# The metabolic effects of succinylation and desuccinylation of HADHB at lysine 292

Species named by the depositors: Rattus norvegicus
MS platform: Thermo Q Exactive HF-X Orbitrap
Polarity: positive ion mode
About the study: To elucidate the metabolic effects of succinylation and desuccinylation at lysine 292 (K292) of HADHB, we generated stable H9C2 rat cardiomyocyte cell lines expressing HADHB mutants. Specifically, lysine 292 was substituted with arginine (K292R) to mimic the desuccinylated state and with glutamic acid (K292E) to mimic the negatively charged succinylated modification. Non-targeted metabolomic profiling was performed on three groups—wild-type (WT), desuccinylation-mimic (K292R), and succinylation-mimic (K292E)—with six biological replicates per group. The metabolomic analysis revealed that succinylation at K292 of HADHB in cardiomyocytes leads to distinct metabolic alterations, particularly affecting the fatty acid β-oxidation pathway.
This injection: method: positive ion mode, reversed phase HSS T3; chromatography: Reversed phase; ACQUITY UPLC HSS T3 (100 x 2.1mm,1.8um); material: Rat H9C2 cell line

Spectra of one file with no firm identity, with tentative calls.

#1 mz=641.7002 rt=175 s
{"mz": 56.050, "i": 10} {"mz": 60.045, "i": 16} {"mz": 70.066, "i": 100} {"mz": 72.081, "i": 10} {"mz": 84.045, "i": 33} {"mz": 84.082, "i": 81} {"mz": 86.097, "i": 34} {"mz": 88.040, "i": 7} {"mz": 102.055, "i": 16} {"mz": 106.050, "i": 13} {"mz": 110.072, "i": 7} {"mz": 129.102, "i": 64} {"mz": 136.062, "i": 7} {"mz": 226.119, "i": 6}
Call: By mass alone: 136.062 C5H6N5+, 110.072 C5H8N3+, 106.050 C3H8NO3+, 102.055 C4H8NO2+, 88.040 C3H6NO2+, 86.097 C5H12N+, 84.082 C5H10N+, 84.045 C4H6NO+, 72.081 C4H10N+, 70.066 C4H8N+, 60.045 C2H6NO+, 56.050 C3H6N+.

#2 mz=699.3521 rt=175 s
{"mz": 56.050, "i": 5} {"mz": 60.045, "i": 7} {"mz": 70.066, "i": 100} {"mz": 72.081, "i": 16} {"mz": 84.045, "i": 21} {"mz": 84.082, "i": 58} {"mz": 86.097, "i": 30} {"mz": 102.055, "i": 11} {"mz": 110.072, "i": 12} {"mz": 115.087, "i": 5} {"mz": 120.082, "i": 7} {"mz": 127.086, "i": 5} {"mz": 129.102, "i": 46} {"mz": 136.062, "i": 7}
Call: By mass alone: 136.062 C5H6N5+, 120.082 C8H10N+, 110.072 C5H8N3+, 86.097 C5H12N+, 84.082 C5H10N+, 84.045 C4H6NO+, 72.081 C4H10N+, 70.066 C4H8N+, 60.045 C2H6NO+.

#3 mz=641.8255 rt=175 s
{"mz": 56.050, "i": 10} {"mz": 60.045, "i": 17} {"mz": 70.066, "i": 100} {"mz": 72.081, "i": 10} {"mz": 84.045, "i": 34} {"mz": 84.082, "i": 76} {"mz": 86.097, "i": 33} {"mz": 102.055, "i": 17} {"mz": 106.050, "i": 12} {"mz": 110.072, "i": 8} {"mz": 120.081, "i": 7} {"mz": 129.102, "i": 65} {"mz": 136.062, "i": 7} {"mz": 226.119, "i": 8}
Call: By mass alone: 136.062 C5H6N5+, 120.081 C8H10N+, 110.072 C5H8N3+, 106.050 C3H8NO3+, 102.055 C4H8NO2+, 86.097 C5H12N+, 84.082 C5H10N+, 84.045 C4H6NO+, 72.081 C4H10N+, 70.066 C4H8N+, 60.045 C2H6NO+, 56.050 C3H6N+.

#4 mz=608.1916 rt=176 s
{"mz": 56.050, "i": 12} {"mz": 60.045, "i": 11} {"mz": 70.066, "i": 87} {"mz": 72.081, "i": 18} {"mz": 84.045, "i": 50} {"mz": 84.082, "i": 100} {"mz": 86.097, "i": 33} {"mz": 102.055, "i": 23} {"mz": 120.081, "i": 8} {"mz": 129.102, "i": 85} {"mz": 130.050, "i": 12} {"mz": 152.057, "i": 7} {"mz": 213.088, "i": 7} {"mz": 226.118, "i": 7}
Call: By mass alone: 130.050 C5H8NO3+, 120.081 C8H10N+, 102.055 C4H8NO2+, 86.097 C5H12N+, 84.082 C5H10N+, 84.045 C4H6NO+, 72.081 C4H10N+, 70.066 C4H8N+, 60.045 C2H6NO+, 56.050 C3H6N+.

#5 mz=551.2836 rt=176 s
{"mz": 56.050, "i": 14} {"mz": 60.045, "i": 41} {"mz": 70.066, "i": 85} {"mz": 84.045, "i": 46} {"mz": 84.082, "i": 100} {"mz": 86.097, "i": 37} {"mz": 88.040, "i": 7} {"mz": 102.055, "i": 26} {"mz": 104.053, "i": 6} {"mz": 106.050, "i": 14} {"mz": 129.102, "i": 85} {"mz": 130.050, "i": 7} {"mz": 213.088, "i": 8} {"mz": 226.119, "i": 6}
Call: By mass alone: 130.050 C5H8NO3+, 106.050 C3H8NO3+, 102.055 C4H8NO2+, 88.040 C3H6NO2+, 86.097 C5H12N+, 84.082 C5H10N+, 84.045 C4H6NO+, 70.066 C4H8N+, 60.045 C2H6NO+, 56.050 C3H6N+.

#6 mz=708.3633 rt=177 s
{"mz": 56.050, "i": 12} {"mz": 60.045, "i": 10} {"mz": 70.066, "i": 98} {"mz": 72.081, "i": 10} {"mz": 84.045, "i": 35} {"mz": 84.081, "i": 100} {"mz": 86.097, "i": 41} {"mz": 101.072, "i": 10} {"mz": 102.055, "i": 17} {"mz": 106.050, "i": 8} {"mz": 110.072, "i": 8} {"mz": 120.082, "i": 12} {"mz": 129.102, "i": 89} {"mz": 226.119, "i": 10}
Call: By mass alone: 120.082 C8H10N+, 106.050 C3H8NO3+, 102.055 C4H8NO2+, 101.072 C4H9N2O+, 86.097 C5H12N+, 84.081 C5H10N+, 84.045 C4H6NO+, 72.081 C4H10N+, 70.066 C4H8N+, 60.045 C2H6NO+, 56.050 C3H6N+.

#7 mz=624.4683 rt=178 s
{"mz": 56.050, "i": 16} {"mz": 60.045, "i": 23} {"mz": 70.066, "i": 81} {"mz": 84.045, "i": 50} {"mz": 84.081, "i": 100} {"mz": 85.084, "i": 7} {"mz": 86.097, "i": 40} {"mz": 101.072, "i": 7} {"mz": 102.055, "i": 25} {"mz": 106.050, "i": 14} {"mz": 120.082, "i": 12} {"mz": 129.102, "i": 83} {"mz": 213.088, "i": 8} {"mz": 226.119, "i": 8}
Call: By mass alone: 120.082 C8H10N+, 106.050 C3H8NO3+, 102.055 C4H8NO2+, 101.072 C4H9N2O+, 86.097 C5H12N+, 84.081 C5H10N+, 84.045 C4H6NO+, 70.066 C4H8N+, 60.045 C2H6NO+, 56.050 C3H6N+.

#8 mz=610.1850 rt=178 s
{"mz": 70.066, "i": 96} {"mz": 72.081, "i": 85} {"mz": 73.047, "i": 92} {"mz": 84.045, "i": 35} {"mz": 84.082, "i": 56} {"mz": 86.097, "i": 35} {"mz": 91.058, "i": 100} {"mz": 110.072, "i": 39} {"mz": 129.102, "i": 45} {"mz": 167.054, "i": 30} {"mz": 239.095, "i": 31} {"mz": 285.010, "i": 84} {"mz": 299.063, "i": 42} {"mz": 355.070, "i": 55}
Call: By mass alone: 110.072 C5H8N3+, 86.097 C5H12N+, 84.082 C5H10N+, 84.045 C4H6NO+, 72.081 C4H10N+, 70.066 C4H8N+.
